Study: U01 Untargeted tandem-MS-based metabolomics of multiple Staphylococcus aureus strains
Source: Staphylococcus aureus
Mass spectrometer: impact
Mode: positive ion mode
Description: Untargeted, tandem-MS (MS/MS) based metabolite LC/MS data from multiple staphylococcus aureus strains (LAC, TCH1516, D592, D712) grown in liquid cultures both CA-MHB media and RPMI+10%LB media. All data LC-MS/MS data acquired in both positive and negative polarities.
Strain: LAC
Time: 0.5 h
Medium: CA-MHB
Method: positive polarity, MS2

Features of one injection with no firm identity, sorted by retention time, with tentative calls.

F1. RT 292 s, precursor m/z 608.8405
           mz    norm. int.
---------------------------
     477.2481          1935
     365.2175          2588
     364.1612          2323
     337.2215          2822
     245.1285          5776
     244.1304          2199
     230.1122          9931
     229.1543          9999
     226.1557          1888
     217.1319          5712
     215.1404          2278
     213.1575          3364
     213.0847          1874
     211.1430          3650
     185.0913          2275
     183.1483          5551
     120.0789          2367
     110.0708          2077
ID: Formula: undetermined. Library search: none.

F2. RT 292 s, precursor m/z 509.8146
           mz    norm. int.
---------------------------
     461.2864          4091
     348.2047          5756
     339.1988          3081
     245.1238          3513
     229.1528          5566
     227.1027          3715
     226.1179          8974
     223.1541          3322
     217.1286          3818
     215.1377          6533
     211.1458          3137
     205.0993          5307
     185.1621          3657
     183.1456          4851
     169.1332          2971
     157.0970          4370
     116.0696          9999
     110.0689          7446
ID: Low-mass fragments fit 116.0696 C5H10NO2+. Formula: undetermined. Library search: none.

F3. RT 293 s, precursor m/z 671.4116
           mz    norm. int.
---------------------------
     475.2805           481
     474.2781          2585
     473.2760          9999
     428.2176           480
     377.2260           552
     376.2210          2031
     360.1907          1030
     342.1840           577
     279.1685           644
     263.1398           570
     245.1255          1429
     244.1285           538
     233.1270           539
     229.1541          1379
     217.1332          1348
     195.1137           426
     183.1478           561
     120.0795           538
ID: [M+H]+ of C35H54N6O7; a weak lead is CC(C)CC(NC(=O)C(Cc1ccccc1)NC(=O)C1CCCN1C(=O)C1CCCN1C(=O)C(NC(=O)C(N)C(C)C)C(C)C)C(=O)O or something close to it. Likely class: Polypeptides. Estimated probability 0.56.
Peak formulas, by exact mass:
- m/z 120.0795 C8H10N+
- m/z 183.1478 C10H19N2O+
- m/z 217.1332 C13H17N2O+
- m/z 229.1541 C11H21N2O3+
- m/z 233.1270 C13H17N2O2+
- m/z 244.1285 C10H18N3O4+
- m/z 279.1685 C15H23N2O3+
- m/z 342.1840 C24H24NO+
- m/z 360.1907 C19H26N3O4+
- m/z 376.2210 C20H30N3O4+
- m/z 428.2176 C23H30N3O5+
- m/z 473.2760 C25H37N4O5+
Structure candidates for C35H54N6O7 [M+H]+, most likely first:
- CC(C)CC(NC(=O)C(Cc1ccccc1)NC(=O)C1CCCN1C(=O)C1CCCN1C(=O)C(NC(=O)C(N)C(C)C)C(C)C)C(=O)O 0.56
- CCC(C)C(NC(=O)C(Cc1ccccc1)NC(=O)C1CCCN1C(=O)C1CCCN1C(=O)C(NC(=O)C(N)C(C)C)C(C)C)C(=O)O (in silico) 0.05
- not listed 0.39

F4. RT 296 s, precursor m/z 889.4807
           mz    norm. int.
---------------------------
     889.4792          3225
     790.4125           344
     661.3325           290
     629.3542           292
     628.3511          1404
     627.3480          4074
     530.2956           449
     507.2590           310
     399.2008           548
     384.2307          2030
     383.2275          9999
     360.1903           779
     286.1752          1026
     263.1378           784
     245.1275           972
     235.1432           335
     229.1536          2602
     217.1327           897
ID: [M+H]+ of C46H64N8O10; a weak lead is CCC(C)C(NC(=O)C1CCCN1C(=O)CNC(=O)C1CCCN1C(=O)C(Cc1ccccc1)NC(=O)C1CCCN1C(=O)C(Cc1ccc(O)cc1)NC(=O)C(N)C(C)C)C(=O)O or something close to it. Likely class: Carboxylic acids and derivatives. Estimated probability 0.51.
Peak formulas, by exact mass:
- m/z 217.1327 C13H17N2O+
- m/z 229.1536 C11H21N2O3+
- m/z 245.1275 C14H17N2O2+
- m/z 263.1378 C14H19N2O3+
- m/z 889.4792 C46H65N8O10+ (precursor)
Structure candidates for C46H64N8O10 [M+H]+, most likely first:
- CCC(C)C(NC(=O)C1CCCN1C(=O)CNC(=O)C1CCCN1C(=O)C(Cc1ccccc1)NC(=O)C1CCCN1C(=O)C(Cc1ccc(O)cc1)NC(=O)C(N)C(C)C)C(=O)O 0.38
- not listed 0.62

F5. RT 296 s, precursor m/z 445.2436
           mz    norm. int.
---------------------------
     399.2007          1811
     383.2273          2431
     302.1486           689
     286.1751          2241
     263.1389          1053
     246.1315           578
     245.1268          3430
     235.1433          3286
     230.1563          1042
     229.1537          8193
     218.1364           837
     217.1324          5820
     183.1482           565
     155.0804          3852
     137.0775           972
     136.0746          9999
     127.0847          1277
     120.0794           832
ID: Precursor loses C2H6O to 399.2007. Formula candidates: C23H33N4O5+ 0.13. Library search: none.

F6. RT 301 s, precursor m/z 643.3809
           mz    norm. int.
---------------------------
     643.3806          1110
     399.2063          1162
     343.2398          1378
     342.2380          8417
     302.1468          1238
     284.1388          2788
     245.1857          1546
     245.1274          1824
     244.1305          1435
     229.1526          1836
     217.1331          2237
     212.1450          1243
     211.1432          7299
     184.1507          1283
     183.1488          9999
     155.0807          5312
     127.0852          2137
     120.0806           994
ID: [M+H]+ of C33H50N6O7; a weak lead is CCC(C)C(NC(=O)C1CCCN1C(=O)C(Cc1ccccc1)NC(=O)C1CCCN1C(=O)CN)C(=O)NC(CC(C)C)C(=O)O or something close to it. Likely class: Polypeptides. Estimated probability 0.51.
Peak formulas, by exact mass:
- m/z 120.0806 C8H10N+
- m/z 127.0852 C6H11N2O+
- m/z 155.0807 C7H11N2O2+
- m/z 183.1488 C10H19N2O+
- m/z 211.1432 C11H19N2O2+
- m/z 217.1331 C13H17N2O+
- m/z 229.1526 C11H21N2O3+
- m/z 245.1274 C14H17N2O2+
- m/z 245.1857 C12H25N2O3+
- m/z 284.1388 C16H18N3O2+
- m/z 342.2380 C17H32N3O4+
- m/z 643.3806 C33H51N6O7+ (precursor)
Structure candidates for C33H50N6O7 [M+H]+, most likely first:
- CCC(C)C(NC(=O)C(NC(=O)C1CCCN1C(=O)C(Cc1ccccc1)NC(=O)C1CCCN1C(=O)CN)C(C)CC)C(=O)O 0.09
- CCC(C)C(NC(=O)C1CCCN1C(=O)C(Cc1ccccc1)NC(=O)C1CCCN1C(=O)CN)C(=O)NC(CC(C)C)C(=O)O 0.03
- not listed 0.88

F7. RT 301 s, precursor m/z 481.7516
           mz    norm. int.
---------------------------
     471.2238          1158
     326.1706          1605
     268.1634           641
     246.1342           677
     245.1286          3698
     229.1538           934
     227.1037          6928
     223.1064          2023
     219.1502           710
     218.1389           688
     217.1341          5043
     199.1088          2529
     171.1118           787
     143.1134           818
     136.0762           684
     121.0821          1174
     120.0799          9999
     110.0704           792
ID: Low-mass fragments fit 136.0762 C8H10NO+. Formula: undetermined. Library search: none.

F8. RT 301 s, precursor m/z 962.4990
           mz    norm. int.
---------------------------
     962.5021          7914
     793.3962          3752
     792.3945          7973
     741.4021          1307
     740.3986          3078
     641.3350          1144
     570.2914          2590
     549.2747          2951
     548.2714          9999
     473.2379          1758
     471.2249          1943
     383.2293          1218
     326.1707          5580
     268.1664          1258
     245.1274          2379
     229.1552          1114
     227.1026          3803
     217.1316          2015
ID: Ion C48H68N9O12+, likely [M+H]+ of C48H67N9O12; structure open. Likely class: Carboxylic acids and derivatives. Estimated probability 0.85.
Peak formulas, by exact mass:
- m/z 217.1316 C13H17N2O+
- m/z 229.1552 C11H21N2O3+
- m/z 245.1274 C14H17N2O2+
- m/z 962.5021 C48H68N9O12+ (precursor)
Structure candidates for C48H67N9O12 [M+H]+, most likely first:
- CC(NC(=O)C(N)C(C)C)C(=O)N1CCCC1C(=O)NC(Cc1ccccc1)C(=O)N1CCCC1C(=O)NC(CCC(=O)O)C(=O)NC(C(=O)NC(Cc1ccccc1)C(=O)NCC(=O)O)C(C)C (in silico) 0.14
- not listed 0.86

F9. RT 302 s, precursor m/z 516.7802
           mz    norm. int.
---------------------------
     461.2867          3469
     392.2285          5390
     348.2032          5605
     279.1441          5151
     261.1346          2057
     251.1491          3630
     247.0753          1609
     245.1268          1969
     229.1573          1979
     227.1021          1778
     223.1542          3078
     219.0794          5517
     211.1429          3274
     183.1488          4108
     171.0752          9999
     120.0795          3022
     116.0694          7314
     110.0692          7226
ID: Low-mass fragments fit 116.0694 C5H10NO2+. Formula: undetermined. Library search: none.

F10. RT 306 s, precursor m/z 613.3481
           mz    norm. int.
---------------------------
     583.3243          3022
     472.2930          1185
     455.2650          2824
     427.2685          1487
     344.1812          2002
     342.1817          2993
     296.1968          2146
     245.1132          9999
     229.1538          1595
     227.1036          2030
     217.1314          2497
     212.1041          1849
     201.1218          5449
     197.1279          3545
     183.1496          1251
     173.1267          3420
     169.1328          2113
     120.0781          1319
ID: Best ion formula, uncertain: C29H49N4O10+. Estimated probability 0.51.
Peak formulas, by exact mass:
- m/z 169.1328 C9H17N2O+
- m/z 173.1267 C8H17N2O2+
- m/z 183.1496 C10H19N2O+
- m/z 197.1279 C10H17N2O2+
- m/z 201.1218 C9H17N2O3+
- m/z 217.1314 C13H17N2O+
- m/z 229.1538 C11H21N2O3+
- m/z 245.1132 C10H17N2O5+
- m/z 427.2685 C23H39O7+

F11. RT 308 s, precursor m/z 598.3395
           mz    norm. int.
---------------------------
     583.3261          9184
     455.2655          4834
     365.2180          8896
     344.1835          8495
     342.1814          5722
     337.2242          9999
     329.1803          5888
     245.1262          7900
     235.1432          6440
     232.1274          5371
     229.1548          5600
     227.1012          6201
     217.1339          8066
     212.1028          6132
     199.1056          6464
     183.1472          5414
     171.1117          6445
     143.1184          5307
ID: Low-mass fragments fit 143.1184 C7H15N2O+. Formula: undetermined. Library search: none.

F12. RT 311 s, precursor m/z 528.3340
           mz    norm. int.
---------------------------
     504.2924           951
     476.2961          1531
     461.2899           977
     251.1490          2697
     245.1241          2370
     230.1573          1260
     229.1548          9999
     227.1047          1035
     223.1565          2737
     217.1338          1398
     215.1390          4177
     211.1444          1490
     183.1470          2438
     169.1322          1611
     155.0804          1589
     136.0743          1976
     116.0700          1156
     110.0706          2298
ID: Low-mass fragments fit 116.0700 C5H10NO2+. Formula: undetermined. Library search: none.

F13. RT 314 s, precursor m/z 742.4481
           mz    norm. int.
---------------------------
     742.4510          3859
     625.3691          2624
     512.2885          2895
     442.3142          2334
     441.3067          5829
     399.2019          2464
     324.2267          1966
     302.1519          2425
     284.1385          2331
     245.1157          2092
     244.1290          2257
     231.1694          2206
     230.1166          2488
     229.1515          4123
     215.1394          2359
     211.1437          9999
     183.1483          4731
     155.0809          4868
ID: [M+H]+ of C38H59N7O8; a weak lead is CCC(C)C(NC(=O)C(NC(=O)C1CCCN1C(=O)C(Cc1ccccc1)NC(=O)C1CCCN1C(=O)CN)C(C)CC)C(=O)NC(C(=O)O)C(C)C or something close to it. Likely class: Polypeptides. Estimated probability 0.52.
Peak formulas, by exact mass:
- m/z 155.0809 C7H11N2O2+
- m/z 183.1483 C10H19N2O+
- m/z 211.1437 C11H19N2O2+
- m/z 215.1394 C10H19N2O3+
- m/z 230.1166 C14H16NO2+
- m/z 231.1694 C11H23N2O3+
- m/z 245.1157 C15H17O3+
- m/z 284.1385 C16H18N3O2+
- m/z 324.2267 C17H30N3O3+
- m/z 512.2885 C27H38N5O5+
- m/z 742.4510 C38H60N7O8+ (precursor)
Structure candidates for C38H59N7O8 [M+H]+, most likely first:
- CCC(C)C(NC(=O)C(NC(=O)C1CCCN1C(=O)C(Cc1ccccc1)NC(=O)C1CCCN1C(=O)CN)C(C)CC)C(=O)NC(C(=O)O)C(C)C 0.23
- CCC(C)C(NC(=O)C1CCCN1C(=O)C(Cc1ccccc1)NC(=O)C1CCCN1C(=O)CN)C(=O)NC(CC(C)C)C(=O)NC(C(=O)O)C(C)C 0.16
- not listed 0.61

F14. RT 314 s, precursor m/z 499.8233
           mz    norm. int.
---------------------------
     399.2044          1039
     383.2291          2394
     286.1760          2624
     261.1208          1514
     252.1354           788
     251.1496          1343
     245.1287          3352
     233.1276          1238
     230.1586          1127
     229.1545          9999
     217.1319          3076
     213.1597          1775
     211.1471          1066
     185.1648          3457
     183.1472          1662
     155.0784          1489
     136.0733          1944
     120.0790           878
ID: Formula: undetermined. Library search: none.

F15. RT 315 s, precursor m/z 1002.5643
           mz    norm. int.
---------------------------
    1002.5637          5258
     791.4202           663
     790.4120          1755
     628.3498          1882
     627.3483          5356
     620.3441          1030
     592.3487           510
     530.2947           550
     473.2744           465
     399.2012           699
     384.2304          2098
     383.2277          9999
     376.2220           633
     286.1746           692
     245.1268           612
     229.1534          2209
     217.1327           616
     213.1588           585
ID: Ion C52H76N9O11+, likely [M+H]+ of C52H75N9O11; structure open. Estimated probability 0.88.
Peak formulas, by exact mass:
- m/z 213.1588 C11H21N2O2+
- m/z 217.1327 C13H17N2O+
- m/z 229.1534 C11H21N2O3+
- m/z 245.1268 C14H17N2O2+
- m/z 1002.5637 C52H76N9O11+ (precursor)

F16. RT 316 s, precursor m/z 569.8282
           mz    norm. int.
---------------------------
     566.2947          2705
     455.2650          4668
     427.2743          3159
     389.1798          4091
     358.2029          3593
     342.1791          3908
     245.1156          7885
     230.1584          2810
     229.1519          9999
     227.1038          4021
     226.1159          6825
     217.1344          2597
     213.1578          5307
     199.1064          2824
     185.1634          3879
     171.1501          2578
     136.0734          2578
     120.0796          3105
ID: Formula: undetermined. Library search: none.

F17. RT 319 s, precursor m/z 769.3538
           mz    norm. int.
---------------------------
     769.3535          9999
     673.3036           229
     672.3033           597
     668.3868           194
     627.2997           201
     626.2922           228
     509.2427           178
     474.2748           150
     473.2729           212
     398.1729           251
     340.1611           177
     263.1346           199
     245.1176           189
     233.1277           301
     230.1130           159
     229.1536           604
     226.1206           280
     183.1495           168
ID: Ion C39H50N6NaO9+, likely [M+Na]+ of C39H50N6O9; structure open. Likely class: Polypeptides. Another ion of the same compound would help confirm this. Estimated probability 0.89.
Peak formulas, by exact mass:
- m/z 183.1495 C10H19N2O+
- m/z 672.3033 C36H42N5O8+ loss of C3H8NNaO
- m/z 769.3535 C39H50N6NaO9+ (precursor)

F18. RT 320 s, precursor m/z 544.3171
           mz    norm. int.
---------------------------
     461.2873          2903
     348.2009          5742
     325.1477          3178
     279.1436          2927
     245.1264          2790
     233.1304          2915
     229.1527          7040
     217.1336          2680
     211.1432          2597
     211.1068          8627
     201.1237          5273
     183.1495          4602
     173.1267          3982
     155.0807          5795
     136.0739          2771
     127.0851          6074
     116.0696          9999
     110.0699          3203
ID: Low-mass fragments fit 116.0696 C5H10NO2+. Formula: undetermined. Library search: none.

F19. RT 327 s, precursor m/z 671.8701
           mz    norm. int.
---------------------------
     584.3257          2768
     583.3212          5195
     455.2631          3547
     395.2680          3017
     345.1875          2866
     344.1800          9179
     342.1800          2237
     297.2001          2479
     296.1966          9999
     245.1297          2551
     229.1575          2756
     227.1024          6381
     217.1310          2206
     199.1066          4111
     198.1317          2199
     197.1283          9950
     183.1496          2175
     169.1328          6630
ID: Formula: undetermined. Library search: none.

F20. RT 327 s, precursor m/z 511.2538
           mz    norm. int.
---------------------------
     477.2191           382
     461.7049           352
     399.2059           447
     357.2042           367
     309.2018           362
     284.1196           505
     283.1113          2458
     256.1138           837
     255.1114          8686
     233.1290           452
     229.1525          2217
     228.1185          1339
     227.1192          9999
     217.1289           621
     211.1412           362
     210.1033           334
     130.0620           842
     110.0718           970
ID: Ion C27H35N4O6+, likely [M+H]+ of C27H34N4O6; structure open.

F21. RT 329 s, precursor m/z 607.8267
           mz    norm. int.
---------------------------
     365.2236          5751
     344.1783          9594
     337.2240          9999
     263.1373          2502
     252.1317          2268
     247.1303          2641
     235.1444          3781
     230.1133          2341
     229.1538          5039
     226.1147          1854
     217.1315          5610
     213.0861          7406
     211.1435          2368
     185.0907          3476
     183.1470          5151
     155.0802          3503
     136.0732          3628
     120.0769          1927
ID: Formula: undetermined. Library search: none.

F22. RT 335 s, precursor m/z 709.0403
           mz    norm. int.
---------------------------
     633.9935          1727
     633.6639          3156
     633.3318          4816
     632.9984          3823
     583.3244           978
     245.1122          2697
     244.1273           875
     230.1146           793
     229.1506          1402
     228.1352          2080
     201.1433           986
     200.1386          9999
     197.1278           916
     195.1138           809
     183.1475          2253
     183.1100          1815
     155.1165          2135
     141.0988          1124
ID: Formula: undetermined. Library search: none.

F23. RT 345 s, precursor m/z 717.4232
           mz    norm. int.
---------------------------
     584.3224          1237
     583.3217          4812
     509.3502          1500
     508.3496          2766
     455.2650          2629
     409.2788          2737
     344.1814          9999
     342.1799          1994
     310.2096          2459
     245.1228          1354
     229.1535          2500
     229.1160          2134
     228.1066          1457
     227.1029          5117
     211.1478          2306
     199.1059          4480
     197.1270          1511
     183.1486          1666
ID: Formula: undetermined. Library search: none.

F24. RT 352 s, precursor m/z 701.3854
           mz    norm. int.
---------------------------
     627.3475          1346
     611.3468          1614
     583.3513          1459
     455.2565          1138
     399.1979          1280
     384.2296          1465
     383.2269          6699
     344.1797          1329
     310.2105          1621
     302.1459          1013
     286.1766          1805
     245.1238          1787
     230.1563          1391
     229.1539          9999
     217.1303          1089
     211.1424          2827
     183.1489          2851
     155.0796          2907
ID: Best ion formula, uncertain: C35H53N6O9+. Estimated probability 0.63.
Peak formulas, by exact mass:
- m/z 183.1489 C10H19N2O+
- m/z 211.1424 C11H19N2O2+
- m/z 229.1539 C11H21N2O3+
- m/z 245.1238 C9H17N4O4+
- m/z 310.2105 C16H28N3O3+
- m/z 344.1797 C15H26N3O6+
- m/z 611.3468 C32H47N6O6+ loss of C3H6O3
- m/z 627.3475 C32H47N6O7+ loss of C3H6O2

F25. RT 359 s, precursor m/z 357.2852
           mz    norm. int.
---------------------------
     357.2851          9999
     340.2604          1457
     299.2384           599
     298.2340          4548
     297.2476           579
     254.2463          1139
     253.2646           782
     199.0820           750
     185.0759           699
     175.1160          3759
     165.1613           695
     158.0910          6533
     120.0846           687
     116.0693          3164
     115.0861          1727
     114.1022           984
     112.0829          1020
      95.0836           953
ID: [M+H]+ of C18H36N4O3; a weak lead is Arg-C12:0, CCCCCCCCCCCC(=O)NC(CCCNC(=N)N)C(=O)O or something close to it. Likely class: Carboxylic acids and derivatives. Estimated probability 0.59.
Peak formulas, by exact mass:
- m/z 114.1022 C5H12N3+
- m/z 115.0861 C5H11N2O+
- m/z 116.0693 C5H10NO2+
- m/z 158.0910 C6H12N3O2+
- m/z 253.2646 C16H33N2+
- m/z 254.2463 C16H32NO+
- m/z 340.2604 C18H34N3O3+ loss of NH3
- m/z 357.2851 C18H37N4O3+ (precursor)
Structure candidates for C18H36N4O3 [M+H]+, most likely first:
- Arg-C12:0, CCCCCCCCCCCC(=O)NC(CCCNC(=N)N)C(=O)O 0.59
- not listed 0.41
